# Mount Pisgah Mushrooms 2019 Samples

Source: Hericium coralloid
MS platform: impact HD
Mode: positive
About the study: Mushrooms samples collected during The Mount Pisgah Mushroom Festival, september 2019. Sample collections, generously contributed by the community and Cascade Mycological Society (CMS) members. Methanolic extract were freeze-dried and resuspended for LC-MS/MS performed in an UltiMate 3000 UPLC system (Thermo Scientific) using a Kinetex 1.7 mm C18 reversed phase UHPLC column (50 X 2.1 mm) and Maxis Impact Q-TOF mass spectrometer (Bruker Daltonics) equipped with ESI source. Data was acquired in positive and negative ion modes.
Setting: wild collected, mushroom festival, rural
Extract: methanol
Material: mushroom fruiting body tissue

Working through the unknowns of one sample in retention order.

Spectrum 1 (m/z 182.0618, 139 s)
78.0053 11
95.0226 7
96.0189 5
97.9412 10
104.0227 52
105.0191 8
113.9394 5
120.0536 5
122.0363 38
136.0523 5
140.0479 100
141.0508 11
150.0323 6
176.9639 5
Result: Not annotated.

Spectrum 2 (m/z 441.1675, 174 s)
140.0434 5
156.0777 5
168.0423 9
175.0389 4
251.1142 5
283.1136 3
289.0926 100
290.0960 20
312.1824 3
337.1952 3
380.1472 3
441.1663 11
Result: Ranked ion formulas (unconfirmed): C18H30N2NaO7S+ (94% of fragment height).

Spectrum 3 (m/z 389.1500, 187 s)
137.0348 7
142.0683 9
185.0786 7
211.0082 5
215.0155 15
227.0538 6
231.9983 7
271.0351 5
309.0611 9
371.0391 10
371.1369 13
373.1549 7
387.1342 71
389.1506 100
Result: Ranked ion formulas (unconfirmed): C15H25N4O6S+ (72% of fragment height).
